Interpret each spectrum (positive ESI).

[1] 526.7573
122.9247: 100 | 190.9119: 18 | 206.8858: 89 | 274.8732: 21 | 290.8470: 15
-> Likely inorganic or metal-containing ion. RT = 1.8 min

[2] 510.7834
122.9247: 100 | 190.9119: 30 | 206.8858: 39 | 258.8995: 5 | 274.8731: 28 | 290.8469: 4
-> Likely inorganic or metal-containing ion. RT = 1.8 min

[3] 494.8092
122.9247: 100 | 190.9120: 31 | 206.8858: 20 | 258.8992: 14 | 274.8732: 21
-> Likely inorganic or metal-containing ion. RT = 1.8 min

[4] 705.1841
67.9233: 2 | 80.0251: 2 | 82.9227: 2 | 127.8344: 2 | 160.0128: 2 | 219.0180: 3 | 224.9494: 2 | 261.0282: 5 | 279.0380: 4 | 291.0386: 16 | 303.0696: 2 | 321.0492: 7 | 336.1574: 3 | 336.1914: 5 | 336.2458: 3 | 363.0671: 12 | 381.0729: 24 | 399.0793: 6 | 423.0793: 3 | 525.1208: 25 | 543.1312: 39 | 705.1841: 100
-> Likely formula C27H38O20 ([M+Na]+, ion C27H38NaO20+). A better scan would help confirm this. RT = 1.8 min.
Annotated peaks: 224.9494: C2H2NaO11+; 303.0696: C10H16NaO9+; 399.0793: C13H19O14+; 423.0793: C15H19O14+; 525.1208: C21H26NaO14+; 543.1312: C21H28NaO15+; 705.1841: C27H38NaO20+ (precursor)

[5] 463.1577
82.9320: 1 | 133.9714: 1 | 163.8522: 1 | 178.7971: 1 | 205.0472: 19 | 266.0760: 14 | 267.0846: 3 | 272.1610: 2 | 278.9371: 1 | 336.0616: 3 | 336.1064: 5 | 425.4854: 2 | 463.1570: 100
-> [M+Na]+ of C21H28O10; best candidate, uncertain: COc1cc(C(O)C(CO)Oc2c(OC)cc(C(O)C(O)CO)cc2OC)ccc1O. RT = 3.6 min.
Candidates for C21H28O10 [M+Na]+, with the chance of each: COc1cc(C(O)C(CO)Oc2c(OC)cc(C(O)C(O)CO)cc2OC)ccc1O, p=0.57; something else, p=0.43
Annotated peaks: 205.0472: C9H10NaO4+; 266.0760: C11H15NaO6+•; 267.0846: C11H16NaO6+; 336.1064: C13H20O10+•; 463.1570: C21H28NaO10+ (precursor)

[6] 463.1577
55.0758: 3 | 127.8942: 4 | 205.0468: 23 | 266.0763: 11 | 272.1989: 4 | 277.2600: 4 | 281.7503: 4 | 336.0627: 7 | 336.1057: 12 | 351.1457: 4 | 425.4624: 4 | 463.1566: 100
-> [M+Na]+ of C21H28O10; best candidate, uncertain: COc1cc(C(O)C(CO)Oc2c(OC)cc(C(O)C(O)CO)cc2OC)ccc1O. A better scan would help confirm this. RT = 3.6 min.
Candidates for C21H28O10 [M+Na]+, with the chance of each: COc1cc(C(O)C(CO)Oc2c(OC)cc(C(O)C(O)CO)cc2OC)ccc1O, p=0.55; something else, p=0.45
Annotated peaks: 205.0468: C9H10NaO4+; 266.0763: C11H15NaO6+•; 336.1057: C13H20O10+•; 351.1457: C18H23O7+; 463.1566: C21H28NaO10+ (precursor)

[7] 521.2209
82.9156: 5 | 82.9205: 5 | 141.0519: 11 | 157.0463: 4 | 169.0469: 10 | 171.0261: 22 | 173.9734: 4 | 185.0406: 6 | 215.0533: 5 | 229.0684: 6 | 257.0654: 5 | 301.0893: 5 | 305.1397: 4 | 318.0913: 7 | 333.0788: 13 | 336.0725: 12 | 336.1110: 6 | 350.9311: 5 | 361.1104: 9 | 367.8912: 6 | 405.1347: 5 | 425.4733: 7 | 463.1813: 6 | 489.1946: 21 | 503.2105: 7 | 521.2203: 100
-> Losses from the precursor: H2O to 503.2105, CH4O to 489.1946. RT = 3.7 min

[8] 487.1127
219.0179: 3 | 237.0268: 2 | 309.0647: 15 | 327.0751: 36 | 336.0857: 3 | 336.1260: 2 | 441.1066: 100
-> Likely metal adduct ion. RT = 3.7 min

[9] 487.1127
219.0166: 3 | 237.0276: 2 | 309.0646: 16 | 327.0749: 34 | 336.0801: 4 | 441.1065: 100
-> Likely metal adduct ion. RT = 3.7 min

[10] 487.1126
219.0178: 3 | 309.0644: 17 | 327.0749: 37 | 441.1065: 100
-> Likely metal adduct ion. RT = 3.7 min

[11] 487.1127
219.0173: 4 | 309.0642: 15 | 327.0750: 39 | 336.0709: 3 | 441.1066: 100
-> Likely metal adduct ion. RT = 3.8 min

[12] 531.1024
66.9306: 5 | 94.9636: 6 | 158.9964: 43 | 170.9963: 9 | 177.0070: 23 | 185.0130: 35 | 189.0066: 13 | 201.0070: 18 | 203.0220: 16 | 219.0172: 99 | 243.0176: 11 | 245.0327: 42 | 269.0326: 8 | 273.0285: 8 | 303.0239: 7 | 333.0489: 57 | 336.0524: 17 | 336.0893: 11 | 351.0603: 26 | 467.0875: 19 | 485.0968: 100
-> Losses from the precursor: CH2O2 to 485.0968, CH2O2 + H2O to 467.0875. RT = 4.0 min

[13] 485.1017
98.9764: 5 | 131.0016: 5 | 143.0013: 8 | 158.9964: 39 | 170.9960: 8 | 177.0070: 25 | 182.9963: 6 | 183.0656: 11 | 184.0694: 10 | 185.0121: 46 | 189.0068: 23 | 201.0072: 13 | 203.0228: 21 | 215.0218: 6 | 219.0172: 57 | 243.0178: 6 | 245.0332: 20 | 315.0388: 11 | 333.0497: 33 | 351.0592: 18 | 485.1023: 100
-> Ranked ion formulas (unconfirmed): C23H21N2O8S+ (95% of fragment height). RT = 4.1 min

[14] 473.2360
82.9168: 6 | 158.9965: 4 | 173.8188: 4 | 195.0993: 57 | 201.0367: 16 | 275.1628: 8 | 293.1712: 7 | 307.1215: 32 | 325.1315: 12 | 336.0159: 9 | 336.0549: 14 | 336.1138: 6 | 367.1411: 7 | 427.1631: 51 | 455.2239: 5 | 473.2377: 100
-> Composition C21H38NaO10+; not identified further. A better scan would help confirm this. RT = 4.2 min

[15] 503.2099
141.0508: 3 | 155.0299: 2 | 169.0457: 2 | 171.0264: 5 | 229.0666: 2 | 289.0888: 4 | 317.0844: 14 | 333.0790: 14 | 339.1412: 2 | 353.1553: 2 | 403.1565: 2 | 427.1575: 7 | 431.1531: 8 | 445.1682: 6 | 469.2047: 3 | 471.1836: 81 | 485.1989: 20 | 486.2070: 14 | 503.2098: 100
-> Likely formula C21H36O12 ([M+Na]+, ion C21H36NaO12+). A better scan would help confirm this. RT = 4.4 min.
Annotated peaks: 171.0264: C5H8NaO5+; 289.0888: C10H18NaO8+; 317.0844: C11H18NaO9+; 333.0790: C11H18NaO10+; 427.1575: C18H28NaO10+ (loss of C3H8O2); 431.1531: C17H28NaO11+ (loss of C4H8O); 445.1682: C18H30NaO11+ (loss of C3H6O); 471.1836: C20H32NaO11+ (loss of CH4O); 485.1989: C21H34NaO11+ (loss of H2O); 486.2070: C21H35NaO11+•; 503.2098: C21H36NaO12+ (precursor)

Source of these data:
Species: Helianthus tuberosus
MS platform: Orbitrap Fusion
Material: stem
Setting: botanical garden, adult live plants
Dataset: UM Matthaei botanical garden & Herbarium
Keywords: Plant peptides
